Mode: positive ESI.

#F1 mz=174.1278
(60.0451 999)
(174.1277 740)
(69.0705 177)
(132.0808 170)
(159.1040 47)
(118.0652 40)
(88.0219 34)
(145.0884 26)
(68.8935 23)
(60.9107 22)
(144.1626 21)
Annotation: The ion is C12H16N+. tR 50 s.

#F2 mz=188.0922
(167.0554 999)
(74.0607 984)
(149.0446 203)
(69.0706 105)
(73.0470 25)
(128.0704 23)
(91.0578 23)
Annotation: Likely siloxane background ion. tR 64 s.

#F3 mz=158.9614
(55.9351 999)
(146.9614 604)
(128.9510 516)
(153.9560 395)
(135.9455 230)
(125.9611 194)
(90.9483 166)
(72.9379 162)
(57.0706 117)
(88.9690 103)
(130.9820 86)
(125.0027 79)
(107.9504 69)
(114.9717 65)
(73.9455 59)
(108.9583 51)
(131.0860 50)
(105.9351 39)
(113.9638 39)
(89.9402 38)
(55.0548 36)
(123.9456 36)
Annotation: Likely inorganic or metal-containing ion. tR 48 s.

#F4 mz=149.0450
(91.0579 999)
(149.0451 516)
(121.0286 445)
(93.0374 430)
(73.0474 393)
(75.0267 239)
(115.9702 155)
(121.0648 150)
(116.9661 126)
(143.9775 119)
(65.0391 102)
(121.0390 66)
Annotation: Not annotated. tR 47 s.

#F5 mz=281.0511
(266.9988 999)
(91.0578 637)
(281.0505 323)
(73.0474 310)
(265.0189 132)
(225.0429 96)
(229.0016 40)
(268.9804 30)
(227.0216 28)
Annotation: Likely siloxane background ion. tR 62 s.

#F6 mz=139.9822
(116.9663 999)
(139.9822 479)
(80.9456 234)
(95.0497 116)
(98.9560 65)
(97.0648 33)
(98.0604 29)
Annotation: Likely inorganic or metal-containing ion. tR 58 s.

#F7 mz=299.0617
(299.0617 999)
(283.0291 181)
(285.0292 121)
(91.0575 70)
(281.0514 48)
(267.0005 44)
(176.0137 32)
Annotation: Likely metal adduct ion. tR 56 s.

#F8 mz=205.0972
(120.0810 999) = C8H10N+ (C3H3NO2 lost)
(132.0809 192) = C9H10N+ (C2H3NO2 lost)
(205.0966 173) = precursor
(177.1017 132) = C10H13N2O+ (CO lost)
(131.0490 91) = C9H7O+ (C2H6N2O lost)
(114.0425 64)
(91.0543 60) = C7H7+ (C4H6N2O2 lost)
(58.0411 51)
(160.0755 48) = C10H10NO+ (CH3NO lost)
(180.0136 44)
Annotation: Tentatively O=C1CNC(=O)C(Cc2ccccc2)N1 or a related isomer (C11H12N2O2, [M+H]+). tR 53 s.
Chance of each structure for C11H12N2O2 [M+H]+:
O=C1CNC(=O)C(Cc2ccccc2)N1, p=0.58
not listed, p=0.42

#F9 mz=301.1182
(283.1076 999) = C16H15N2O3+ (H2O lost)
(239.0815 286) = C14H11N2O2+ (C2H6O2 lost)
(211.0867 277) = C13H11N2O+ (C3H6O3 lost)
(185.0709 82) = C11H9N2O+ (C5H8O3 lost)
(247.0864 65) = C16H11N2O+ (3 H2O lost)
(265.0975 56) = C16H13N2O2+ (2 H2O lost)
(301.1178 43) = precursor
(213.0658 40)
(235.0867 37)
(218.8331 32)
(222.0791 24)
Annotation: Tentatively 3,4,5-trihydroxy-1-(9H-pyrido[3,4-b]indol-1-yl)pentan-1-one, O=C(CC(O)C(O)CO)c1nccc2c1[nH]c1ccccc12 (C16H16N2O4, [M+H]+). Likely class: Harmala alkaloids. tR 56 s.
Chance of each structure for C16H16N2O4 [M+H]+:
3,4,5-trihydroxy-1-(9H-pyrido[3,4-b]indol-1-yl)pentan-1-one, O=C(CC(O)C(O)CO)c1nccc2c1[nH]c1ccccc12, p=0.64
3,4,5-trihydroxy-2-(9H-pyrido[3,4-b]indol-1-yl)pentanal, O=CC(c1nccc2c1[nH]c1ccccc12)C(O)C(O)CO, p=0.03
not listed, p=0.33

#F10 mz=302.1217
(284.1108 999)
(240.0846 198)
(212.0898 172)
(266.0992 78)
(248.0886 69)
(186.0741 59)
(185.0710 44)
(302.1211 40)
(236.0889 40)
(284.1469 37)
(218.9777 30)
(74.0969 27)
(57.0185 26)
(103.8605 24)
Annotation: Tentative composition C16H17N2O4+. What was isolated is the M+1 isotope of that ion. tR 61 s.

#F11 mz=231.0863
(73.0654 999) = C4H9O+ (C6H6O5 lost)
(101.0601 529) = C5H9O2+ (C5H6O4 lost)
(55.0550 424) = C4H7+ (C6H8O6 lost)
(103.0393 314) = C4H7O3+ (C6H8O3 lost)
(117.0184 308) = C4H5O4+ (C6H10O2 lost)
(171.0651 193) = C8H11O4+ (C2H4O2 lost)
(159.0289 154) = C6H7O5+ (C4H8O lost)
(159.0654 126) = C7H11O4+ (C3H4O2 lost)
(221.9678 98)
(150.9605 55)
(221.9384 54)
(54.0727 54)
(65.0508 50)
(91.0546 48) = C7H7+ (C3H8O6 lost)
Annotation: Tentative composition C10H15O6+. tR 49 s.

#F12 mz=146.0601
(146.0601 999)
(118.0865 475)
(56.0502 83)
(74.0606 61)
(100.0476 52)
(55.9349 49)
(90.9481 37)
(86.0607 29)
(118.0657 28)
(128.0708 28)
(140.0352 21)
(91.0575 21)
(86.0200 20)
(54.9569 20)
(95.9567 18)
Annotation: The ion is C9H8NO+. This scan alone may not settle the call. tR 41 s.

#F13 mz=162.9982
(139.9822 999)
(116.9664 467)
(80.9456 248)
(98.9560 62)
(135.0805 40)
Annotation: Likely inorganic or metal-containing ion. tR 65 s.

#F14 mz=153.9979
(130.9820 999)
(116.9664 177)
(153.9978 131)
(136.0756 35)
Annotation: Likely inorganic or metal-containing ion. tR 48 s.

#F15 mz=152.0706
(110.0604 999) = C6H8NO+ (C2H2O lost)
(152.0703 215) = precursor
(128.9867 151)
(134.0604 100) = C8H8NO+ (H2O lost)
(118.9629 62)
(106.0655 45) = C7H8N+ (CH2O2 lost)
(141.9793 33)
(114.9711 24)
(92.0498 23)
(82.9422 21)
(146.1148 21)
Annotation: [M+H]+ of C8H9NO2, probably Acetaminophen, CC(=O)Nc1ccc(O)cc1. tR 57 s.
Chance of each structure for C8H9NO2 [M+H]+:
Acetaminophen, CC(=O)Nc1ccc(O)cc1, p=0.84
not listed, p=0.16

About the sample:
Organisms in the study include: Botrytis cinerea, Bacillus subtilis
MS platform: Q Exactive HF
Method: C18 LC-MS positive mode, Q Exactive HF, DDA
Title: Botrytis-Bacillus - Interaction
